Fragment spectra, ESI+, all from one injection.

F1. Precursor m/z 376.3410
MAJOR, >20%: m/z 57.069 [C4H9+] / 71.085 [C5H11+] / 81.069 [C6H9+] / 83.085 [C6H11+] / 85.100 [C6H13+] / 95.085 [C7H11+] / 97.100 [C7H13+] / 109.100 [C8H13+] / 267.267 [C18H35O+] / 341.303 [C21H41O3+]
MINOR, <20%: m/z 55.054 [C4H7+] / 57.033 [C3H5O+] / 67.054 [C5H7+] / 69.069 [C5H9+] / 72.080 / 75.043 [C3H7O2+] / 99.116 [C7H15+] / 111.116 [C8H15+] / 123.116 [C9H15+] / 125.132 / 137.131 [C10H17+] / 151.147 [C11H19+] / 249.256 [C18H33+] / 285.278 [C18H37O2+]
ID: Tentatively the lipid MG 18:0 (C21H42O4, [M+NH4]+). Estimated probability 0.52. Eluted at 851 s.

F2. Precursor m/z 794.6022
MAJOR, >20%: m/z 86.096 [C5H12N+] / 146.981 [C2H5NaO4P+] / 184.073 / 611.499
MINOR, <20%: m/z 55.054 / 56.049 / 57.070 [C4H9+] / 60.080 / 67.054 [C5H7+] / 69.069 / 71.072 / 71.085 [C5H11+] / 81.069 [C6H9+] / 83.085 / 85.101 / 93.069 / 95.085 [C7H11+] / 97.101 / 109.101 [C8H13+] / 123.116 / 124.999 / 185.076 / 186.077 / 465.235 / 589.517 / 735.490
ID: Tentatively the lipid PC O-36:2 (C44H86NO7P, [M+Na]+). This ion alone may not settle the call. Estimated probability 0.54. Eluted at 851 s.

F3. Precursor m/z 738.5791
MAJOR, >20%: m/z 184.073 [C5H15NO4P+] / 185.076 / 186.077
MINOR, <20%: m/z 60.080 [C3H10N+] / 86.096 [C5H12N+] / 87.099 / 104.107 / 124.999 [C2H6O4P+] / 127.004 / 146.981 / 187.080
ID: Tentative composition C43H81NO6P+. This ion alone may not settle the call. Estimated probability 0.61. Eluted at 851 s.

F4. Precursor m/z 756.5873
MAJOR, >20%: m/z 86.096 [C5H12N+] / 146.981 / 184.073 [C5H15NO4P+]
MINOR, <20%: m/z 57.070 [C4H9+] / 67.054 / 69.069 / 71.072 / 71.085 [C5H11+] / 81.069 [C6H9+] / 83.085 / 85.101 [C6H13+] / 95.085 [C7H11+] / 109.101 / 123.116 / 124.999 [C2H6O4P+] / 239.236 / 441.237 / 551.501 / 573.483 [C37H65O4+] / 697.475
ID: Tentative composition C43H83NO7P+. Class: Glycerophospholipids. Estimated probability 0.89. Eluted at 851 s.

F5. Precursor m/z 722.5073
MAJOR, >20%: m/z 81.069 [C6H9+] / 95.085 [C7H11+] / 120.965 / 164.007 [C2H8NNaO4P+] / 184.072 / 279.267 [C19H35O+] / 679.465
MINOR, <20%: m/z 55.054 [C4H7+] / 57.070 [C4H9+] / 67.054 [C5H7+] / 69.033 [C4H5O+] / 69.069 [C5H9+] / 79.053 [C6H7+] / 83.085 [C6H11+] / 93.069 [C7H9+] / 97.064 [C6H9O+] / 97.100 [C7H13+] / 107.085 [C8H11+] / 109.101 [C8H13+] / 121.100 [C9H13+] / 123.116 [C9H15+] / 135.116 [C10H15+] / 145.997 [C2H6NNaO3P+] / 386.243 / 439.221 / 559.505 [C37H67O3+] / 581.486 [C37H66NaO3+] / 722.507 [C39H74NNaO7P+ (precursor)]
ID: Ion formula C39H74NNaO7P+; adduct and structure open. Estimated probability 0.92. Eluted at 855 s.

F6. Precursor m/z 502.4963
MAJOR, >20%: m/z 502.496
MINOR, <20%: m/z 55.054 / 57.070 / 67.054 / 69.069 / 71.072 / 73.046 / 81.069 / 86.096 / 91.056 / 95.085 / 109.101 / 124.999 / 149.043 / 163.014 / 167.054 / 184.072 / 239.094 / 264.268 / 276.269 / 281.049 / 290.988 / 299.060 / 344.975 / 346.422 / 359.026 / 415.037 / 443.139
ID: By mass alone: 149.043 C5H9O5+, 109.101 C8H13+, 95.085 C7H11+, 86.096 C5H12N+, 81.069 C6H9+, 69.069 C5H9+, 67.054 C5H7+, 57.070 C4H9+, 55.054 C4H7+. Eluted at 856 s.

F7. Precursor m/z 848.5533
MAJOR, >20%: m/z 86.096 [C5H12N+] / 184.073
MINOR, <20%: m/z 60.080 / 71.072 / 104.106 / 124.999 / 146.981 / 162.955 [C2H5KO4P+]
ID: Likely the lipid PC 38:4 (C46H84NO8P, [M+K]+). This ion alone may not settle the call. Estimated probability 0.80. Eluted at 857 s.

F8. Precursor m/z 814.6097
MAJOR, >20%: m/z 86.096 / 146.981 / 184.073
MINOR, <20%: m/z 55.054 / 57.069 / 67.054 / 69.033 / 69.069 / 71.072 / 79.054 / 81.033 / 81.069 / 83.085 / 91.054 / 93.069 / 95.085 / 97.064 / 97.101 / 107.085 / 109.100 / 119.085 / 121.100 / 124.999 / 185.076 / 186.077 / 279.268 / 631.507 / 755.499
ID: By mass alone: 121.100 C9H13+, 109.100 C8H13+, 95.085 C7H11+, 93.069 C7H9+, 91.054 C7H7+, 86.096 C5H12N+, 81.069 C6H9+, 79.054 C6H7+, 69.069 C5H9+, 69.033 C4H5O+, 67.054 C5H7+, 55.054 C4H7+. Eluted at 857 s.

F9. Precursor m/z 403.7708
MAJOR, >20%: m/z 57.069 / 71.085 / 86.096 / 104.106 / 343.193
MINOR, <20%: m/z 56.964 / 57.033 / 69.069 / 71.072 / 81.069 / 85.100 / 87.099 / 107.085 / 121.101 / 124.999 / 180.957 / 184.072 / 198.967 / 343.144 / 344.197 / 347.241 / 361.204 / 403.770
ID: By mass alone: 104.106 C5H14NO+, 86.096 C5H12N+, 85.100 C6H13+, 71.085 C5H11+, 57.069 C4H9+, 57.033 C3H5O+. Commonly read as 104.106 (choline), though other structures fit. Eluted at 858 s.

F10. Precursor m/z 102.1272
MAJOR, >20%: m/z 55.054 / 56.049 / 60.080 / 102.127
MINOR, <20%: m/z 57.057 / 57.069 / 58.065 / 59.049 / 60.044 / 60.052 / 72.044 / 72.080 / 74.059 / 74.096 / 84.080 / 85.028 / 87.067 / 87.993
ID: Likely formula C6H15N ([M+H]+, ion C6H16N+). Eluted at 858 s.

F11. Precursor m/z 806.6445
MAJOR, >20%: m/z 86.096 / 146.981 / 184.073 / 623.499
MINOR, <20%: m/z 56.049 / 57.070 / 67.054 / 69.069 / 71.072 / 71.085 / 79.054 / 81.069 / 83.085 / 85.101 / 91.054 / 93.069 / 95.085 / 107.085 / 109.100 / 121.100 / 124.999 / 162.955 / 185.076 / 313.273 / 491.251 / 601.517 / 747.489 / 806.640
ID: By mass alone: 95.085 C7H11+, 93.069 C7H9+, 86.096 C5H12N+, 81.069 C6H9+, 71.085 C5H11+, 67.054 C5H7+, 57.070 C4H9+. Eluted at 859 s.

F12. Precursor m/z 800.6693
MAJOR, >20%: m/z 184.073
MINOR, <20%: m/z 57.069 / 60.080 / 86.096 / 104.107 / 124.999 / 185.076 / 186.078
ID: Likely the lipid SM 41:2;O2 (C46H91N2O6P, [M+H]+). What was isolated is the M+1 isotope of that ion. Estimated probability 0.86. Eluted at 861 s.

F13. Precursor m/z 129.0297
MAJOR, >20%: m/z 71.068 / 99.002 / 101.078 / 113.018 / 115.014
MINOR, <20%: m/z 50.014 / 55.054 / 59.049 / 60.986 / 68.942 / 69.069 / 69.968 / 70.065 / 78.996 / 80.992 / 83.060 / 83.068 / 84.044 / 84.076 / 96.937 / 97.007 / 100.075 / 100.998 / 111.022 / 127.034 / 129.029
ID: Probably not a sample metabolite as such: magnesium adduct ion, MgC6H5N2+. Estimated probability 0.91. Eluted at 861 s.

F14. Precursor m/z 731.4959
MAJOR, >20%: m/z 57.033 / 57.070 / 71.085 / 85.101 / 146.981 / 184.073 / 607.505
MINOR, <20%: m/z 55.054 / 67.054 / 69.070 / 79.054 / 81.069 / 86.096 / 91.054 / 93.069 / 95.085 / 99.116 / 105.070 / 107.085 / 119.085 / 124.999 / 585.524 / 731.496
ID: By mass alone: 86.096 C5H12N+, 85.101 C6H13+, 71.085 C5H11+, 57.070 C4H9+, 57.033 C3H5O+. Eluted at 861 s.

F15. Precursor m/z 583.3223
MAJOR, >20%: m/z 57.069 [C4H9+] / 98.983 [H4O4P+] / 155.009 [C3H8O5P+] / 341.304
MINOR, <20%: m/z 67.054 [C5H7+] / 69.069 [C5H9+] / 71.085 [C5H11+] / 81.069 [C6H9+] / 83.085 [C6H11+] / 85.100 [C6H13+] / 95.085 [C7H11+] / 97.101 [C7H13+] / 109.028 [C6H5O2+] / 109.100 [C8H13+] / 123.115 [C9H15+] / 219.174 / 267.267 / 297.123 [C15H22O4P+] / 317.059 / 343.196 / 359.679
ID: Likely the lipid LPI 18:0 (C27H53O12P, [M+H-H2O]+). Estimated probability 0.83. Eluted at 861 s.

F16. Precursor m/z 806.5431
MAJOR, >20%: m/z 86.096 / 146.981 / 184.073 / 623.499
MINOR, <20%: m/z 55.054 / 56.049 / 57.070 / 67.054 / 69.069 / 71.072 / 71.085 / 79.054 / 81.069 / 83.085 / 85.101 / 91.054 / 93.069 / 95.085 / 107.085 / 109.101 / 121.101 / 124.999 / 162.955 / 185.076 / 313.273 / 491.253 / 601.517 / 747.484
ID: By mass alone: 95.085 C7H11+, 93.069 C7H9+, 86.096 C5H12N+, 85.101 C6H13+, 81.069 C6H9+, 71.085 C5H11+, 67.054 C5H7+, 57.070 C4H9+. Eluted at 861 s.

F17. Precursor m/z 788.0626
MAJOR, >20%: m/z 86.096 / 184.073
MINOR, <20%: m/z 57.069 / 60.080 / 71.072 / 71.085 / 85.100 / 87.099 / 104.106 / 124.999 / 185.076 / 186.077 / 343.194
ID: By mass alone: 86.096 C5H12N+, 57.069 C4H9+. Eluted at 862 s.

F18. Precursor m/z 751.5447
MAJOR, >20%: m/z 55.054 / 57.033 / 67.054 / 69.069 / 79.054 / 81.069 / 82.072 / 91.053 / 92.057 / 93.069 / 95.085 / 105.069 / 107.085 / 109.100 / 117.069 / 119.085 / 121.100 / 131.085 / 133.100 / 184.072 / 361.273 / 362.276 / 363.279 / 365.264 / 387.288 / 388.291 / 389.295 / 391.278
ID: Ion formula C43H77NO7P+; adduct and structure open. What was isolated is the M+1 isotope of that ion. Estimated probability 0.94. Eluted at 863 s.

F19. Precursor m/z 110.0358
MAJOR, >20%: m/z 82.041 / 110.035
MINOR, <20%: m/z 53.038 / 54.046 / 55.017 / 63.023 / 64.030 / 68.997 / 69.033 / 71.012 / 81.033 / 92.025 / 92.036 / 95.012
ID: Precursor loses H2O to 92.025, CO to 82.041, CH2O2 to 64.030. By mass alone: 95.012 C5H3O2+, 81.033 C5H5O+, 69.033 C4H5O+, 63.023 C5H3+, 55.017 C3H3O+, 53.038 C4H5+. Eluted at 864 s.

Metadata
Source: Homo sapiens
MS platform: Orbitrap Fusion Lumos
Preparation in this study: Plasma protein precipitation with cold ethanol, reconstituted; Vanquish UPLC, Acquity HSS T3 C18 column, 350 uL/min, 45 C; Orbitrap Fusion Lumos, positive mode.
This injection: method: C18 HSS T3, positive mode; group: suite 3 material B; extract: cold ethanol protein precipitation; material: plasma (NIST RM 8231 suite)
Study: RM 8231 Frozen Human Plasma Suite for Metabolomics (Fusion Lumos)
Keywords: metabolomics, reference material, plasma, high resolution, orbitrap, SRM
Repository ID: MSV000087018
